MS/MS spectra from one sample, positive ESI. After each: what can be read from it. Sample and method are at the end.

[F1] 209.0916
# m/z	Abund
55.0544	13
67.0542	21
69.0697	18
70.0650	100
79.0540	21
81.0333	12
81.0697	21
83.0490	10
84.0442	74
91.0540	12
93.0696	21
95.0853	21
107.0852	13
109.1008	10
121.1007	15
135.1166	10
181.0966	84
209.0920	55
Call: Tentative composition C10H13N2O3+. Retention 0.1 min.
Peak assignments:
- 209.0920 C10H13N2O3+ (precursor)
- 181.0966 C9H13N2O2+ (loss of CO)
- 121.1007 C9H13+ (loss of CN2O3)
- 109.1008 C8H13+ (loss of C2N2O3)
- 107.0852 C8H11+ (loss of C2H2N2O3)
- 95.0853 C7H11+ (loss of C3H2N2O3)
- 93.0696 C7H9+ (loss of C3H4N2O3)
- 91.0540 C7H7+ (loss of C3H6N2O3)
- 84.0442 C4H6NO+ (loss of C6H7NO2)
- 83.0490 C5H7O+ (loss of C5H6N2O2)
- 81.0697 C6H9+ (loss of C4H4N2O3)
- 81.0333 C5H5O+ (loss of C5H8N2O2)
- 79.0540 C6H7+ (loss of C4H6N2O3)
- 70.0650 C4H8N+ (loss of C6H5NO3)
- 69.0697 C5H9+ (loss of C5H4N2O3)
- 67.0542 C5H7+ (loss of C5H6N2O3)
- 55.0544 C4H7+ (loss of C6H6N2O3)
Chance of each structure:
- Cyclo(Pro-Glu), O=C(O)CCC1NC(=O)C2CCCN2C1=O as [M+H-H2O]+ 39%
- 1,7-diazatricyclo[7.3.0.03,7]dodecane-2,6,8-trione, O=C1C2CCC(=O)N2C(=O)C2CCCN12 as [M+H]+ 7%
- PyroGlu-Pro, O=C1CCC(C(=O)N2CCCC2C(=O)O)N1 as [M+H-H2O]+ 4%
- something else 50%

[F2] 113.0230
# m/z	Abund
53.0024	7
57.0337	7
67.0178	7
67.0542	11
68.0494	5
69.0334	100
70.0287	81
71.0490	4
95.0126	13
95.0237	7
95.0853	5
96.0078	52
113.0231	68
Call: Tentatively 3-Furoic acid, O=C(O)c1ccoc1 or a related isomer (C5H4O3, [M+H]+). Retention 0.2 min.

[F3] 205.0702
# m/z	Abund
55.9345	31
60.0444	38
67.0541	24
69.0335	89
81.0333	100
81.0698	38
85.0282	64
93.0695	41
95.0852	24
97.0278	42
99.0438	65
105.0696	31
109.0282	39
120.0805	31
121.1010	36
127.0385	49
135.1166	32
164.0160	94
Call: Low-mass fragments fit 127.0385 C6H7O3+, 99.0438 C5H7O2+, 97.0278 C5H5O2+, 85.0282 C4H5O2+, 81.0333 C5H5O+, 69.0335 C4H5O+, 67.0541 C5H7+, 60.0444 C2H6NO+. Retention 0.2 min.

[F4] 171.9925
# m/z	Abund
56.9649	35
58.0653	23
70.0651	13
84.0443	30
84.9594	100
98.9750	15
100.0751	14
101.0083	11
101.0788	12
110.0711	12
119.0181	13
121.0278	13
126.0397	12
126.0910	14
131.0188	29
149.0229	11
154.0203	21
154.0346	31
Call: Unassigned. Retention 0.2 min.

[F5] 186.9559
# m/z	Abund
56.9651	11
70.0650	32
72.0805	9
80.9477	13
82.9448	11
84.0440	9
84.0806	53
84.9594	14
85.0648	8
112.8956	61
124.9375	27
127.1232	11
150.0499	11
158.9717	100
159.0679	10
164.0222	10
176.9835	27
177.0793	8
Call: Unknown. Retention 0.2 min.

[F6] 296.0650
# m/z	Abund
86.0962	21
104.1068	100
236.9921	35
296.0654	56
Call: Likely Glycero-3-phosphocholine, C[N+](C)(C)CCOP(=O)([O-])OCC(O)CO (C8H20NO6P, [M+K]+). Likely class: Glycerophospholipids. Retention 0.2 min.
Peak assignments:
- 296.0654 C8H20KNO6P+ (precursor)
- 236.9921 C5H11KO6P+ (loss of C3H9N)
- 104.1068 C5H14NO+ choline
- 86.0962 C5H12N+
Chance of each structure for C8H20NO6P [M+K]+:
- Glycero-3-phosphocholine, C[N+](C)(C)CCOP(=O)([O-])OCC(O)CO 87%
- something else 13%

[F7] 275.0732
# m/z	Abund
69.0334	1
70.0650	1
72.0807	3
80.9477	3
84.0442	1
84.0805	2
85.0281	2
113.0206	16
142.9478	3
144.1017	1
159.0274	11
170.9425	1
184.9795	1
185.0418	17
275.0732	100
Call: Neutral losses: C6H10O5 to 113.0206. Low-mass fragments fit 85.0281 C4H5O2+, 84.0805 C5H10N+, 84.0442 C4H6NO+, 72.0807 C4H10N+, 70.0650 C4H8N+. Retention 0.3 min.

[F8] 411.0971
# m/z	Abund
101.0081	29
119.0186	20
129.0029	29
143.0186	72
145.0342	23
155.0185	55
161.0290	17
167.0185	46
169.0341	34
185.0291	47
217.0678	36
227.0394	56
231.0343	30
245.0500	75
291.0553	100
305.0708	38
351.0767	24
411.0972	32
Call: Formula candidates: C19H20N2NaO5S+, score 0.14. Neutral losses: C2H4O2 to 351.0767, C6H12O6 to 231.0343. Retention 0.3 min.

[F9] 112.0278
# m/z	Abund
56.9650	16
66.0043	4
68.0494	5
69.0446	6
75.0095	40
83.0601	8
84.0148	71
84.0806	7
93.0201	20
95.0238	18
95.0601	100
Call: Low-mass fragments fit 95.0238 C4H3N2O+. Retention 0.3 min.

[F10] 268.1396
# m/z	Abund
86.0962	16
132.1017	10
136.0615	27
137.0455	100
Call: Ion C11H18N5O3+, likely [M+H]+ of C11H17N5O3; structure open. Likely class: Carboxylic acids and derivatives. Retention 0.4 min.
Peak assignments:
- 137.0455 C5H5N4O+ (loss of C6H13NO2)
- 136.0615 C5H6N5+ (loss of C6H12O3)
- 132.1017 C6H14NO2+ (loss of C5H4N4O)
- 86.0962 C5H12N+ (loss of C6H6N4O3)

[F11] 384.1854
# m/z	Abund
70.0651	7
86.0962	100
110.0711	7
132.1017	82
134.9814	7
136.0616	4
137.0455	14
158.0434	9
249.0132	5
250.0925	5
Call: Low-mass fragments fit 137.0455 C5H5N4O+, 132.1017 C6H14NO2+, 110.0711 C5H8N3+, 86.0962 C5H12N+, 70.0651 C4H8N+. Possible markers: 86.0962 (leucine or isoleucine immonium). Retention 0.4 min.

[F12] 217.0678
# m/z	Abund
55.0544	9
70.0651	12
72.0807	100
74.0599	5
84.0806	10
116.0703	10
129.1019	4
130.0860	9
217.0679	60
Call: Low-mass fragments fit 70.0651 C4H8N+, 55.0544 C4H7+. Retention 0.4 min.

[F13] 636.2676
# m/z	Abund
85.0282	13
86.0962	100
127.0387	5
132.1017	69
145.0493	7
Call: Formula candidates: C24H46NO18+, score 0.55; C28H48NO11P2+, score 0.32. Under C24H46NO18+: main product ions: 145.0493 C6H9O4+, 132.1017 C6H14NO2+, 127.0387 C6H7O3+, 86.0962 C5H12N+, 85.0282 C4H5O2+. Retention 0.4 min.

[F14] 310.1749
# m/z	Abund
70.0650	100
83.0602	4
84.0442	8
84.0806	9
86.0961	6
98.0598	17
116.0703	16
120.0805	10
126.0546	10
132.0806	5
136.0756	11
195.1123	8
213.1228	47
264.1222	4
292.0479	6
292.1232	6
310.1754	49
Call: Likely Pro-Pro-Pro, O=C(O)C1CCCN1C(=O)C1CCCN1C(=O)C1CCCN1 or a close isomer (C15H23N3O4, [M+H]+). Likely class: Polypeptides. Retention 0.5 min.
Peak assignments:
- 310.1754 C15H24N3O4+ (precursor)
- 264.1222 C14H18NO4+ (loss of CH6N2)
- 213.1228 C10H17N2O3+ (loss of C5H7NO)
- 195.1123 C10H15N2O2+ (loss of C5H9NO2)
- 136.0756 C8H10NO+ (loss of C7H14N2O3)
- 132.0806 C9H10N+ (loss of C6H14N2O4)
- 126.0546 C6H8NO2+ (loss of C9H16N2O2)
- 120.0805 C8H10N+ (loss of C7H14N2O4)
- 116.0703 C5H10NO2+ (loss of C10H14N2O2)
- 98.0598 C5H8NO+
- 86.0961 C5H12N+
- 84.0806 C5H10N+
- 84.0442 C4H6NO+
- 83.0602 C4H7N2+
- 70.0650 C4H8N+
Chance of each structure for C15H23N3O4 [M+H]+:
- Pro-Pro-Pro, O=C(O)C1CCCN1C(=O)C1CCCN1C(=O)C1CCCN1 77%
- something else 23%

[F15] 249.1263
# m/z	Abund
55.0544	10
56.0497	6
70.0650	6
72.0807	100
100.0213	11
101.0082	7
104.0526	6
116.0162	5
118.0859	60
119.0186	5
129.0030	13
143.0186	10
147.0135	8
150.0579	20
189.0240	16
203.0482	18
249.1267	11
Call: Likely CSCCC(NC(=O)C(N)C(C)C)C(=O)O or a close isomer (C10H20N2O3S, [M+H]+). Likely class: Carboxylic acids and derivatives. Retention 0.5 min.
Peak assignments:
- 249.1267 C10H21N2O3S+ (precursor)
- 150.0579 C5H12NO2S+ (loss of C5H9NO)
- 118.0859 C5H12NO2+ (loss of C5H9NOS)
- 116.0162 C4H6NOS+ (loss of C6H15NO2)
- 104.0526 C4H10NS+ (loss of C6H11NO3)
- 100.0213 C4H6NS+ (loss of C6H15NO3)
- 72.0807 C4H10N+ (loss of C6H11NO3S)
- 70.0650 C4H8N+ (loss of C6H13NO3S)
- 56.0497 C3H6N+ (loss of C7H15NO3S)
- 55.0544 C4H7+ (loss of C6H14N2O3S)
Chance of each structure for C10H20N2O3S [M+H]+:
- CSCCC(NC(=O)C(N)C(C)C)C(=O)O 74%
- something else 26%

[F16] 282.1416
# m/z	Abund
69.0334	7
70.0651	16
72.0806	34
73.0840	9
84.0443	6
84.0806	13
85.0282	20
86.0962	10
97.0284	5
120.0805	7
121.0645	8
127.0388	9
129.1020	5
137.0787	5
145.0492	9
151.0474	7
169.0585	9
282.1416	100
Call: Low-mass fragments fit 145.0492 C6H9O4+, 129.1020 C6H13N2O+, 127.0388 C6H7O3+, 97.0284 C5H5O2+, 86.0962 C5H12N+, 85.0282 C4H5O2+, 84.0806 C5H10N+, 84.0443 C4H6NO+, 72.0806 C4H10N+, 70.0651 C4H8N+, 69.0334 C4H5O+. Possible markers: 86.0962 (leucine or isoleucine immonium), 84.0806 (lysine or pipecolate immonium), 84.0443 (glutamate or glutamine fragment). Retention 0.5 min.

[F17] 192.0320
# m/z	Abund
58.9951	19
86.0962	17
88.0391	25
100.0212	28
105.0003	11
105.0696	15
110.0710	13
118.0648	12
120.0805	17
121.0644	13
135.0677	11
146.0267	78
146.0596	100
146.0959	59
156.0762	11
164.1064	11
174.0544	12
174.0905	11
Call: Ion C6H10NO4S+, likely [M+H]+ of C6H9NO4S; structure open. Retention 0.5 min.

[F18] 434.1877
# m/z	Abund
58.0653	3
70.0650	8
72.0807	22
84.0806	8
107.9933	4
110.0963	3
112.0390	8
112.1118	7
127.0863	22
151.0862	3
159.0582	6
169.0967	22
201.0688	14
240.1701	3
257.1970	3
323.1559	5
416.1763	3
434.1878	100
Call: Ion C17H32N5O4S2+, likely [M+H]+ of C17H31N5O4S2; structure open. Likely class: Carboxylic acids and derivatives. Retention 0.6 min.
Peak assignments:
- 434.1878 C17H32N5O4S2+ (precursor)
- 416.1763 C17H30N5O3S2+ (loss of H2O)
- 323.1559 C12H27N4O2S2+ (loss of C5H5NO2)
- 257.1970 C12H25N4O2+ (loss of C5H7NO2S2)
- 240.1701 C12H22N3O2+ (loss of C5H10N2O2S2)
- 169.0967 C8H13N2O2+
- 159.0582 C6H11N2OS+
- 151.0862 C8H11N2O+
- 127.0863 C6H11N2O+
- 112.1118 C7H14N+
- 112.0390 C5H6NO2+
- 110.0963 C7H12N+
- 107.9933 C2H6NS2+
- 84.0806 C5H10N+
- 72.0807 C4H10N+
- 70.0650 C4H8N+
- 58.0653 C3H8N+

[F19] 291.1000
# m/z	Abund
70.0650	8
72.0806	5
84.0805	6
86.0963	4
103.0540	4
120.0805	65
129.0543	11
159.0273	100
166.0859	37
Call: Low-mass fragments fit 129.0543 C6H9O3+, 120.0805 C8H10N+, 84.0805 C5H10N+, 72.0806 C4H10N+, 70.0650 C4H8N+. Possible markers: 120.0805 (phenylalanine immonium). Retention 0.6 min.

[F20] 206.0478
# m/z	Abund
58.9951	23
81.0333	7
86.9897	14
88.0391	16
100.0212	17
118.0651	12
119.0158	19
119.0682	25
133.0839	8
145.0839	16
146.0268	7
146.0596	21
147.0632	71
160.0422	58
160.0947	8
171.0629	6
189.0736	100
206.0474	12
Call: Ion formula C7H12NO4S+; adduct and structure open. This scan alone may not settle the call. Much of the strong signal is not assigned to this ion. Retention 0.6 min.

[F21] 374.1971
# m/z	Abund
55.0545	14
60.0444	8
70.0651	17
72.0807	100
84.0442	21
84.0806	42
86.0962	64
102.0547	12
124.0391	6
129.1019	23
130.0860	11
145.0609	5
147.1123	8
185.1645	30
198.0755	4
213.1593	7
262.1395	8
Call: Low-mass fragments fit 147.1123 C6H15N2O2+, 130.0860 C6H12NO2+, 129.1019 C6H13N2O+, 124.0391 C6H6NO2+, 102.0547 C4H8NO2+, 86.0962 C5H12N+, 84.0806 C5H10N+, 84.0442 C4H6NO+, 72.0807 C4H10N+, 70.0651 C4H8N+, 60.0444 C2H6NO+, 55.0545 C4H7+. Possible markers: 86.0962 (leucine or isoleucine immonium), 84.0806 (lysine or pipecolate immonium), 84.0442 (glutamate or glutamine fragment). Retention 0.7 min.

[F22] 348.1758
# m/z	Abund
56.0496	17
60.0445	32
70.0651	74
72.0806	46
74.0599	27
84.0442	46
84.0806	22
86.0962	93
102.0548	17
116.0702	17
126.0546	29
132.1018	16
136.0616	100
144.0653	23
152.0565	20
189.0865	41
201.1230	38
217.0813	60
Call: Ion C14H26N3O7+, likely [M+H]+ of C14H25N3O7; structure open. Retention 0.9 min.
Peak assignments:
- 217.0813 C8H13N2O5+ (loss of C6H13NO2)
- 201.1230 C9H17N2O3+ (loss of C5H9NO4)
- 189.0865 C7H13N2O4+ (loss of C7H13NO3)
- 144.0653 C6H10NO3+
- 132.1018 C6H14NO2+
- 126.0546 C6H8NO2+
- 116.0702 C5H10NO2+
- 102.0548 C4H8NO2+
- 86.0962 C5H12N+
- 84.0806 C5H10N+
- 84.0442 C4H6NO+
- 74.0599 C3H8NO+
- 72.0806 C4H10N+
- 70.0651 C4H8N+
- 60.0445 C2H6NO+
- 56.0496 C3H6N+

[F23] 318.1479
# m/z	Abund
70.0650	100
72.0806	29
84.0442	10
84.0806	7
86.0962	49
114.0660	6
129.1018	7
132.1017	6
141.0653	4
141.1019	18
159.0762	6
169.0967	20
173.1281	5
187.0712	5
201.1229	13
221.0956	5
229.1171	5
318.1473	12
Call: Tentatively Pro-Ala-Met, CSCCC(NC(=O)C(C)NC(=O)C1CCCN1)C(=O)O or a related isomer (C13H23N3O4S, [M+H]+). Likely class: Carboxylic acids and derivatives. Retention 0.9 min.
Peak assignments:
- 318.1473 C13H24N3O4S+ (precursor)
- 229.1171 C10H17N2O4+ (loss of C3H7NS)
- 221.0956 C8H17N2O3S+ (loss of C5H7NO)
- 201.1229 C9H17N2O3+ (loss of C4H7NOS)
- 187.0712 C7H11N2O4+ (loss of C6H13NS)
- 173.1281 C8H17N2O2+ (loss of C5H7NO2S)
- 169.0967 C8H13N2O2+ (loss of C5H11NO2S)
- 159.0762 C6H11N2O3+ (loss of C7H13NOS)
- 141.1019 C7H13N2O+ (loss of C6H11NO3S)
- 141.0653 C6H9N2O2+ (loss of C7H15NO2S)
- 132.1017 C6H14NO2+ (loss of C7H10N2O2S)
- 129.1018 C6H13N2O+ (loss of C7H11NO3S)
- 114.0660 C4H8N3O+
- 86.0962 C5H12N+
- 84.0806 C5H10N+
- 84.0442 C4H6NO+
- 72.0806 C4H10N+
- 70.0650 C4H8N+
Chance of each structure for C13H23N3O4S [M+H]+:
- Pro-Ala-Met, CSCCC(NC(=O)C(C)NC(=O)C1CCCN1)C(=O)O 53%
- something else 47%

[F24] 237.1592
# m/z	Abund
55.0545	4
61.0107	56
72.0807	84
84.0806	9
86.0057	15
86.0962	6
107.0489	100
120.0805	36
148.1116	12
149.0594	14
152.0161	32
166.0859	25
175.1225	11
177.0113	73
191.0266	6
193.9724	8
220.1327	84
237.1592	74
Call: Likely N-(4-aminobutyl)-3-(4-hydroxyphenyl)propanimidic acid, NCCCCNC(=O)CCc1ccc(O)cc1 (C13H20N2O2, [M+H]+). Retention 0.9 min.
Peak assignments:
- 237.1592 C13H21N2O2+ (precursor)
- 220.1327 C13H18NO2+ (loss of NH3)
- 175.1225 C11H15N2+ (loss of C2H6O2)
- 166.0859 C9H12NO2+ (loss of C4H9N)
- 149.0594 C9H9O2+ (loss of C4H12N2)
- 148.1116 C10H14N+ (loss of C3H7NO2)
- 120.0805 C8H10N+ (loss of C5H11NO2)
- 107.0489 C7H7O+ hydroxybenzyl
- 86.0962 C5H12N+ (loss of C8H9NO2)
- 84.0806 C5H10N+ (loss of C8H11NO2)
- 72.0807 C4H10N+ (loss of C9H11NO2)
- 55.0545 C4H7+ (loss of C9H14N2O2)
Chance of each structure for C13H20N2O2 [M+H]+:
- N-(4-aminobutyl)-3-(4-hydroxyphenyl)propanimidic acid, NCCCCNC(=O)CCc1ccc(O)cc1 72%
- something else 28%

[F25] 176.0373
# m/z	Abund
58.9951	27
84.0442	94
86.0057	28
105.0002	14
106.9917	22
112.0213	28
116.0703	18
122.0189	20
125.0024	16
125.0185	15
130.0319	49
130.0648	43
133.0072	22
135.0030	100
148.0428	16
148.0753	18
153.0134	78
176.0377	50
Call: Tentative composition C6H10NO3S+. The call may need more than this one scan. Retention 0.9 min.

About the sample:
Source: Mus musculus
Instrument: Q Exactive
Study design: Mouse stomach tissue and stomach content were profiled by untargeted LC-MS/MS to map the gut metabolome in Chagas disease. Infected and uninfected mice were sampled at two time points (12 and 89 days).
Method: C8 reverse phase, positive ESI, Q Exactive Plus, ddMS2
Stomach position: right
Time: 12 days
Health: Chagas disease (infected)
Material: stomach tissue
Study: Mice GIMap Stomach Positive
